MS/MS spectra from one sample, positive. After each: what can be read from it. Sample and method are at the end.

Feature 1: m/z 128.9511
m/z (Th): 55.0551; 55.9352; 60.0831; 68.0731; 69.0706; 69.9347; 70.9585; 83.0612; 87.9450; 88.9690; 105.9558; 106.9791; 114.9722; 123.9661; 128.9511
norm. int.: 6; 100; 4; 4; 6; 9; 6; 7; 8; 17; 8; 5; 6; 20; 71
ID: Reads as inorganic or metal-containing ion. (p = 0.80). RT = 934 s

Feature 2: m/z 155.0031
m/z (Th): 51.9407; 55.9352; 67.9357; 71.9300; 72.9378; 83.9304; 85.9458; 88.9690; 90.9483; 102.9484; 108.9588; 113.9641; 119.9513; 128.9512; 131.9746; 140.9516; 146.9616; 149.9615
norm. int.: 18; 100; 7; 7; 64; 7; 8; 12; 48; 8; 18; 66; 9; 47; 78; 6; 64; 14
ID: Reads as inorganic or metal-containing ion. (p = 0.80). RT = 935 s

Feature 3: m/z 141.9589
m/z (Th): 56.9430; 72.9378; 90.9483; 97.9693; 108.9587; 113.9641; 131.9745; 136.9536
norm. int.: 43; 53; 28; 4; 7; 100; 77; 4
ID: Reads as inorganic or metal-containing ion. (p = 0.80). RT = 937 s

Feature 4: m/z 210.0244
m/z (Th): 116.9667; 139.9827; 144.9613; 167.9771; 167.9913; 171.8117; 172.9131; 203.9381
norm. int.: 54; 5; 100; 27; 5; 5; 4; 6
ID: Reads as inorganic or metal-containing ion. (p = 0.80). RT = 946 s

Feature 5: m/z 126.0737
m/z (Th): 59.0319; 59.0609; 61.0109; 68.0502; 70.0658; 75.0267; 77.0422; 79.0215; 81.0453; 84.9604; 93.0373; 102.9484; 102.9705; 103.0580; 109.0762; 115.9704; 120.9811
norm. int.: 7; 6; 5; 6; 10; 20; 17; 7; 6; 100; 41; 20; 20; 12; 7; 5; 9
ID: No confident formula. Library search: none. RT = 947 s

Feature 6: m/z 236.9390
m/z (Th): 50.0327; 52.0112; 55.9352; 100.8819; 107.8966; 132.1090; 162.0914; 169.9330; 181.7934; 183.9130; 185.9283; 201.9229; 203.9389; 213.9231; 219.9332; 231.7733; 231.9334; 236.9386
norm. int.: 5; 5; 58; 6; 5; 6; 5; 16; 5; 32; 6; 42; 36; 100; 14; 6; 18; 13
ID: Reads as inorganic or metal-containing ion. (p = 0.80). RT = 949 s

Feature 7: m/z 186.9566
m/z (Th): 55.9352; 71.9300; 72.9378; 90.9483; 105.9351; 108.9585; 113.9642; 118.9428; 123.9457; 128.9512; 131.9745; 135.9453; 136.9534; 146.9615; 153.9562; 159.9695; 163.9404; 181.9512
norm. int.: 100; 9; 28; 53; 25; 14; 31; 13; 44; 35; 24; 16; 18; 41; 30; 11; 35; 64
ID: Reads as inorganic or metal-containing ion. (p = 0.80). RT = 955 s

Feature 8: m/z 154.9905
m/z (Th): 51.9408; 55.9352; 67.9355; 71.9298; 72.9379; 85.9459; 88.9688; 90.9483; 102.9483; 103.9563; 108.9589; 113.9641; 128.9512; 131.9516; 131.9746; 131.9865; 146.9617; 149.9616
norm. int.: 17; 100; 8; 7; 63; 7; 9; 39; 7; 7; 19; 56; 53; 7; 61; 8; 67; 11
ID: Reads as inorganic or metal-containing ion. (p = 0.80). RT = 956 s

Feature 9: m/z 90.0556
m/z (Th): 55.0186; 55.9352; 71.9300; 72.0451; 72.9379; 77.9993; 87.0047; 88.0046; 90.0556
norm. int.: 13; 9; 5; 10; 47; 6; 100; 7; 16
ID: Neutral losses: H2O + NH3 to 55.0186. No confident formula. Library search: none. RT = 958 s

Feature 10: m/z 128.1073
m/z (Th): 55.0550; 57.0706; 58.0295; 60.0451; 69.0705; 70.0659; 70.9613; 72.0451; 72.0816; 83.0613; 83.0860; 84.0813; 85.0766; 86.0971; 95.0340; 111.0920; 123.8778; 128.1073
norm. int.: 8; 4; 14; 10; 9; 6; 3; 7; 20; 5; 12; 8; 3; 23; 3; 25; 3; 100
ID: Neutral losses: C2H2O to 86.0971, CH3NO to 83.0860, C4H8 to 72.0451, C5H8 to 60.0451. Fragments: 86.0971 C5H12N+, 83.0860 C6H11+, 72.0816 C4H10N+, 69.0705 C5H9+, 60.0451 C2H6NO+, 58.0295 C2H4NO+. Ion formula C7H14NO+; adduct and structure open. (p = 0.97). RT = 959 s

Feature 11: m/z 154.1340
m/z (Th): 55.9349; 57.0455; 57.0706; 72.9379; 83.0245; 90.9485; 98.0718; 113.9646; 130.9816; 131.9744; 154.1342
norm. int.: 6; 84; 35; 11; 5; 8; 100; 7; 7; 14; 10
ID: Neutral losses: C4H8 to 98.0718. Peaks explained: 98.0718 C4H8N3+, 57.0706 C4H9+, 57.0455 C2H5N2+. Ion C8H16N3+, likely [M+H]+ of C8H15N3; structure open. (p = 0.86). RT = 960 s

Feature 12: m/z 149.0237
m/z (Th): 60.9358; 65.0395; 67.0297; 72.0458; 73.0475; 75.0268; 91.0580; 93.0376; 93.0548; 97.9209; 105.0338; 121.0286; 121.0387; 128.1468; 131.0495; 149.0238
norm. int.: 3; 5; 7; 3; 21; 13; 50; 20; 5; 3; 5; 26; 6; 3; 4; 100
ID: Neutral losses: CO to 121.0286, CO2 to 105.0338. Fragments: 121.0286 C7H5O2+, 105.0338 C7H5O+, 65.0395 C5H5+. Ion formula C8H5O3+; adduct and structure open. RT = 963 s

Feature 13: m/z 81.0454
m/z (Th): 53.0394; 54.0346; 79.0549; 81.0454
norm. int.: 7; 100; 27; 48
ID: Neutral losses: HCN to 54.0346. No confident formula. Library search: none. RT = 972 s

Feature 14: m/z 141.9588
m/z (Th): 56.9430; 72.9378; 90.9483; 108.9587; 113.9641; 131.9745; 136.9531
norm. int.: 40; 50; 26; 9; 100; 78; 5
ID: Reads as inorganic or metal-containing ion. (p = 0.80). RT = 977 s

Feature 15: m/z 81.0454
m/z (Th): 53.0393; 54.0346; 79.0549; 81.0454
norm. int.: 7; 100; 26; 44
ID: Neutral losses: HCN to 54.0346. No confident formula. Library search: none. RT = 994 s

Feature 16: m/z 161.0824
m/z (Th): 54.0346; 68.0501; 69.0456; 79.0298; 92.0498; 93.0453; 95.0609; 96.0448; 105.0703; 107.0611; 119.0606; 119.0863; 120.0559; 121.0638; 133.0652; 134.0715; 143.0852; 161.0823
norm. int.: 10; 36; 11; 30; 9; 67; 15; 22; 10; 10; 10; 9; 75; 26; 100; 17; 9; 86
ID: Assigned ions: 120.0559 C6H6N3+, 93.0453 C5H5N2+, 68.0501 C4H6N+. Ion formula C8H9N4+; adduct and structure open. (p = 1.00). RT = 998 s

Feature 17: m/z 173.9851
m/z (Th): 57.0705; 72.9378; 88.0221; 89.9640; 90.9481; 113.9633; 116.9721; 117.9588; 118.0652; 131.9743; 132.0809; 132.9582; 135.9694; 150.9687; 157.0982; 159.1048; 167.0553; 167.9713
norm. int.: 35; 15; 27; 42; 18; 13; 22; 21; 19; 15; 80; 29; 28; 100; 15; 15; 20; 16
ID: Reads as inorganic or metal-containing ion. (p = 0.80). RT = 1025 s

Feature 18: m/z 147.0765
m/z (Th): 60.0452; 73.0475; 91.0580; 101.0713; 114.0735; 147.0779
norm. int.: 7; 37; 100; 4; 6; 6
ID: Assigned ions: 101.0713 C4H9N2O+, 60.0452 C2H6NO+. Ion C5H11N2O3+, likely [M+H]+ of C5H10N2O3; structure open. Some main peaks are unassigned, so the spectrum may be mixed. RT = 1030 s

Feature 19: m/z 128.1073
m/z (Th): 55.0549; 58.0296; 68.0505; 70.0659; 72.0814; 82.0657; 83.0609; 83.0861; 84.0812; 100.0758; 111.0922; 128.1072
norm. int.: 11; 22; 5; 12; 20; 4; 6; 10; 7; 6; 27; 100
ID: Neutral losses: C2H4 to 100.0758, CH3NO to 83.0861, C2H6O to 82.0657. Ion formula C7H14NO+; adduct and structure open. (p = 0.99). RT = 1036 s

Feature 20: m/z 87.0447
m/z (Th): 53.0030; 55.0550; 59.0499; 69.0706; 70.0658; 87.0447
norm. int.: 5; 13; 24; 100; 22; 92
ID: Neutral losses: CO to 59.0499. No confident formula. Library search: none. RT = 1041 s

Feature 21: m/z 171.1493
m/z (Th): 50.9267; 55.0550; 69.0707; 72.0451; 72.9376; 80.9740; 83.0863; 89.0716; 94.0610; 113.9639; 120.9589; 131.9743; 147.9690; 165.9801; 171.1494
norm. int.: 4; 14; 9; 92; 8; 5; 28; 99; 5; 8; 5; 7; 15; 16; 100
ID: Fragments: 89.0716 C3H9N2O+, 72.0451 C3H6NO+. Tentatively 3-Cyclohexyl-1,1-dimethylurea, CN(C)C(=O)NC1CCCCC1 (C9H18N2O, [M+H]+). (p = 0.53). RT = 1052 s.
Chance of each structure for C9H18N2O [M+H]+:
3-Cyclohexyl-1,1-dimethylurea, CN(C)C(=O)NC1CCCCC1 (0.53)
none of these (0.47)

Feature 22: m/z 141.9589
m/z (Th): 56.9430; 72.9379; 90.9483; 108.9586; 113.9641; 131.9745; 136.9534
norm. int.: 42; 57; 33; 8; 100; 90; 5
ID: Reads as inorganic or metal-containing ion. (p = 0.80). RT = 1053 s

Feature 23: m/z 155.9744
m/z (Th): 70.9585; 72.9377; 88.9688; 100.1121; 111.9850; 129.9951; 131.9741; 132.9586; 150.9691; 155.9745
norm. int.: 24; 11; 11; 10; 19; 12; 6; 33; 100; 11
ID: Reads as inorganic or metal-containing ion. (p = 0.80). RT = 1063 s

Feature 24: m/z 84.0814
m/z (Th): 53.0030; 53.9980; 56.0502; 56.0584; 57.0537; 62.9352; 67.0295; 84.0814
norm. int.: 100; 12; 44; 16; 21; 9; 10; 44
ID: Neutral losses: C2H4 to 56.0502. No confident formula. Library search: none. RT = 1072 s

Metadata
Mass spectrometer: Q Exactive HF
Study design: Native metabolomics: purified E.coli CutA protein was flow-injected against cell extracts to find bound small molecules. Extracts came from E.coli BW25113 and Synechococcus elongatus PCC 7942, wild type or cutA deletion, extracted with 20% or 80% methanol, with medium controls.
Run details: run type: pooled QC
Title: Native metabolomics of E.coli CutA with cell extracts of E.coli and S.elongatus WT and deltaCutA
